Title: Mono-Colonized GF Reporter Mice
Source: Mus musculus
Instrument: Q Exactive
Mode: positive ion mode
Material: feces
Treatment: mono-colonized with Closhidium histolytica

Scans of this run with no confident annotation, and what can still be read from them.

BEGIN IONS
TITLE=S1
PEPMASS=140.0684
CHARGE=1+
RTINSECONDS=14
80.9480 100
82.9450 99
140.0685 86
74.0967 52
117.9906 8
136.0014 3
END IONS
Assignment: The ion is C5H11NNaO2+. This ion alone may not settle the call. Much of the strong signal is not assigned to this ion.

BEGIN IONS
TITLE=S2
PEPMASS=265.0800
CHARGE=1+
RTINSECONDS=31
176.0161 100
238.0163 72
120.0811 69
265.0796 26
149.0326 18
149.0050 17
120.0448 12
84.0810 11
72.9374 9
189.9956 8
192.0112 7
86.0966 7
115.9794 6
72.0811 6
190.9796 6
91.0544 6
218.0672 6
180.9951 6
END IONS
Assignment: The ion is C10H14N2NaO5+. Much of the strong signal is not assigned to this ion.

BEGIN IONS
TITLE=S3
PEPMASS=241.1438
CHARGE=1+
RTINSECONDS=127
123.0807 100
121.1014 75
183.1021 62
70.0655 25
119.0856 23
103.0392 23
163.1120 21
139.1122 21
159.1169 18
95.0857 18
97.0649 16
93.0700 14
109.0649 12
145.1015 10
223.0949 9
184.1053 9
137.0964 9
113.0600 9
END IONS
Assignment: Mass differences fit C6H10O4 to 95.0857. Low-mass fragments fit 139.1122 C9H15O+, 137.0964 C9H13O+, 123.0807 C8H11O+, 121.1014 C9H13+, 119.0856 C9H11+, 113.0600 C6H9O2+, 103.0392 C4H7O3+, 97.0649 C6H9O+, 95.0857 C7H11+, 93.0700 C7H9+, 70.0655 C4H8N+. Possible markers: 70.0655 (proline immonium).

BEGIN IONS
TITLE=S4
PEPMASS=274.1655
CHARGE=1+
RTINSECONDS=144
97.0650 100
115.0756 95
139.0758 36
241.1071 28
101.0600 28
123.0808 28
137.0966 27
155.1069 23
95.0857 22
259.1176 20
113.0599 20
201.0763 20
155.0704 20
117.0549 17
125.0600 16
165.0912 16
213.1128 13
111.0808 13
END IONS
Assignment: C13H24NO5+; most likely C13H20O5 as [M+NH4]+. No structure assigned. (p = 0.84).
Peak assignments: m/z 213.1128 C11H17O4+ loss of C2H7NO; m/z 201.0763 C9H13O5+ loss of C4H11N; m/z 165.0912 C10H13O2+ loss of C3H11NO3; m/z 155.1069 C9H15O2+ loss of C4H9NO3; m/z 155.0704 C8H11O3+ loss of C5H13NO2; m/z 139.0758 C8H11O2+ loss of C5H13NO3; m/z 137.0966 C9H13O+ loss of C4H11NO4; m/z 125.0600 C7H9O2+ loss of C6H15NO3; m/z 123.0808 C8H11O+ loss of C5H13NO4; m/z 117.0549 C5H9O3+ loss of C8H15NO2; m/z 115.0756 C6H11O2+ loss of C7H13NO3; m/z 113.0599 C6H9O2+ loss of C7H15NO3; m/z 111.0808 C7H11O+ loss of C6H13NO4; m/z 101.0600 C5H9O2+ loss of C8H15NO3; m/z 97.0650 C6H9O+ loss of C7H15NO4; m/z 95.0857 C7H11+ loss of C6H13NO5

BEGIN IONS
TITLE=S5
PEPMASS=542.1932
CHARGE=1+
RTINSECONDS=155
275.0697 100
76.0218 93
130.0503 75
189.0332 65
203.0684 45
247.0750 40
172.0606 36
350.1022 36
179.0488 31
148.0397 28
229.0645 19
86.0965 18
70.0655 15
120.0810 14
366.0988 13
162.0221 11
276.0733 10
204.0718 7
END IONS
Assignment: Low-mass fragments fit 130.0503 C5H8NO3+, 120.0810 C8H10N+, 86.0965 C5H12N+, 70.0655 C4H8N+. Possible markers: 86.0965 (leucine or isoleucine immonium), 70.0655 (proline immonium).

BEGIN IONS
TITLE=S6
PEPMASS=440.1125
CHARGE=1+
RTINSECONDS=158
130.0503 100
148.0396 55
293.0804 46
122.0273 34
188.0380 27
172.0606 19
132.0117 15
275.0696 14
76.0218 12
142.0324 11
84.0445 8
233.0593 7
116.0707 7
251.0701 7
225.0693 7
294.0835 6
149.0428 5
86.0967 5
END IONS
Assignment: C18H22N3O8S+; most likely C18H21N3O8S as [M+H]+. No structure assigned. Likely class: Carboxylic acids and derivatives. (p = 0.77).
Possible structures for C18H21N3O8S [M+H]+ (probability): CC(=O)NC(CCC(=O)NC(CSC(=O)c1ccccc1NC=O)C(=O)O)C(=O)O (in silico): 0.12; not listed: 0.88
Peak assignments: m/z 293.0804 C10H17N2O6S+ loss of C8H5NO2; m/z 275.0696 C10H15N2O5S+ loss of C8H7NO3; m/z 188.0380 C7H10NO3S+; m/z 172.0606 C7H10NO4+; m/z 148.0396 C8H6NO2+; m/z 142.0324 C6H8NOS+; m/z 132.0117 C4H6NO2S+; m/z 130.0503 C5H8NO3+; m/z 122.0273 C3H8NO2S+; m/z 116.0707 C5H10NO2+; m/z 86.0967 C5H12N+; m/z 84.0445 C4H6NO+; m/z 76.0218 C2H6NS+

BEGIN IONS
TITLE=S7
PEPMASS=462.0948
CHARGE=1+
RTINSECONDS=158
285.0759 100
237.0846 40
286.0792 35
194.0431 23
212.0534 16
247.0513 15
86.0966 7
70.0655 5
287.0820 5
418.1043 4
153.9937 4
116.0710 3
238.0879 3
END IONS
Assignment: C18H21N3NaO8S+; most likely C18H21N3O8S as [M+Na]+. No structure assigned. Likely class: Carboxylic acids and derivatives. This ion alone may not settle the call. (p = 0.72).
Peak assignments: m/z 237.0846 C9H14N2NaO4+; m/z 194.0431 C7H9NNaO4+; m/z 86.0966 C5H12N+; m/z 70.0655 C4H8N+

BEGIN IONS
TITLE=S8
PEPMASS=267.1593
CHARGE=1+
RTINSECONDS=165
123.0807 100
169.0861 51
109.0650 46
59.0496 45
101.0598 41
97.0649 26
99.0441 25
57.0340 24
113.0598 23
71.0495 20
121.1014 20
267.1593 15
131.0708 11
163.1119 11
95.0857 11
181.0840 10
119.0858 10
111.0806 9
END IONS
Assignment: C15H23O4+; most likely C15H22O4 as [M+H]+. No structure assigned. (p = 0.84).
Peak assignments: m/z 267.1593 C15H23O4+ (precursor); m/z 169.0861 C9H13O3+ loss of C6H10O; m/z 163.1119 C11H15O+ loss of C4H8O3; m/z 131.0708 C6H11O3+ loss of C9H12O; m/z 123.0807 C8H11O+ loss of C7H12O3; m/z 121.1014 C9H13+ loss of C6H10O4; m/z 119.0858 C9H11+ loss of C6H12O4; m/z 113.0598 C6H9O2+ loss of C9H14O2; m/z 111.0806 C7H11O+ loss of C8H12O3; m/z 109.0650 C7H9O+ loss of C8H14O3; m/z 101.0598 C5H9O2+ loss of C10H14O2; m/z 99.0441 C5H7O2+ loss of C10H16O2; m/z 97.0649 C6H9O+ loss of C9H14O3; m/z 95.0857 C7H11+ loss of C8H12O4; m/z 71.0495 C4H7O+ loss of C11H16O3; m/z 59.0496 C3H7O+; m/z 57.0340 C3H5O+

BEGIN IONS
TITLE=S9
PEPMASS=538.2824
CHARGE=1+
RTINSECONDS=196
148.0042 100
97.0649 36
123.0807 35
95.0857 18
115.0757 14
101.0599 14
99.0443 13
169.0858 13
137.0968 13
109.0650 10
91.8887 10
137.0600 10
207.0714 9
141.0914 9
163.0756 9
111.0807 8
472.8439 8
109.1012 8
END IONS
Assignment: C26H45NNaO7S+; most likely C26H45NO7S as [M+Na]+. No structure assigned. Likely class: Steroids and steroid derivatives. (p = 0.75).
Peak assignments: m/z 169.0858 C9H13O3+; m/z 163.0756 C10H11O2+; m/z 148.0042 C2H7NNaO3S+; m/z 141.0914 C8H13O2+; m/z 137.0968 C9H13O+; m/z 137.0600 C8H9O2+; m/z 123.0807 C8H11O+; m/z 115.0757 C6H11O2+; m/z 111.0807 C7H11O+; m/z 109.1012 C8H13+; m/z 109.0650 C7H9O+; m/z 101.0599 C5H9O2+; m/z 99.0443 C5H7O2+; m/z 97.0649 C6H9O+; m/z 95.0857 C7H11+

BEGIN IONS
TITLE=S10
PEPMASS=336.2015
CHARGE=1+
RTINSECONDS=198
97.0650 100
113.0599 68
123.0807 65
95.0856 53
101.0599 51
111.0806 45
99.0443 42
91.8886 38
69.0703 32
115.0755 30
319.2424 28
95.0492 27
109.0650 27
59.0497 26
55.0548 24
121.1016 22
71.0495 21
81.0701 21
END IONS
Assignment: Best ion formula, uncertain: C15H30NO7+. (p = 0.59).
Peak assignments: m/z 123.0807 C8H11O+; m/z 121.1016 C9H13+; m/z 115.0755 C6H11O2+; m/z 113.0599 C6H9O2+; m/z 111.0806 C7H11O+; m/z 109.0650 C7H9O+; m/z 101.0599 C5H9O2+; m/z 99.0443 C5H7O2+; m/z 97.0650 C6H9O+; m/z 95.0856 C7H11+; m/z 95.0492 C6H7O+; m/z 81.0701 C6H9+; m/z 71.0495 C4H7O+; m/z 69.0703 C5H9+; m/z 59.0497 C3H7O+; m/z 55.0548 C4H7+

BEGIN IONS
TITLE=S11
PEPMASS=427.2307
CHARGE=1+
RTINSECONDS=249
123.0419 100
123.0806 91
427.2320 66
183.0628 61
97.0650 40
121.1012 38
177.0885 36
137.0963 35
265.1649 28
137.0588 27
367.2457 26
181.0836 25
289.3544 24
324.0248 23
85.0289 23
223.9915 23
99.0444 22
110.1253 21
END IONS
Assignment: C20H36NaO8+; most likely C20H36O8 as [M+Na]+. No structure assigned. This scan alone may not settle the call. (p = 0.78).
Peak assignments: m/z 427.2320 C20H36NaO8+ (precursor); m/z 265.1649 C12H25O6+ loss of C8H11NaO2; m/z 183.0628 C7H12NaO4+; m/z 181.0836 C8H14NaO3+; m/z 177.0885 C9H14NaO2+; m/z 137.0963 C9H13O+; m/z 123.0806 C8H11O+; m/z 123.0419 C5H8NaO2+; m/z 121.1012 C9H13+; m/z 99.0444 C5H7O2+; m/z 97.0650 C6H9O+; m/z 85.0289 C4H5O2+

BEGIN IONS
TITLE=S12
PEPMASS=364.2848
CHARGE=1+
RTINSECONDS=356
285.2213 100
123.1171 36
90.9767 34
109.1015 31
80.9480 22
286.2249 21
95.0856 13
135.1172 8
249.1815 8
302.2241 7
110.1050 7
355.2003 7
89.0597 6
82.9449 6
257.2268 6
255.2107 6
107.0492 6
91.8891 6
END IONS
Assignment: C22H38NO3+; most likely C22H34O3 as [M+NH4]+. No structure assigned. (p = 0.81).
Peak assignments: m/z 285.2213 C20H29O+ loss of C2H9NO2; m/z 257.2268 C19H29+ loss of C3H9NO3; m/z 255.2107 C19H27+ loss of C3H11NO3; m/z 135.1172 C10H15+; m/z 123.1171 C9H15+; m/z 109.1015 C8H13+; m/z 107.0492 C7H7O+; m/z 95.0856 C7H11+
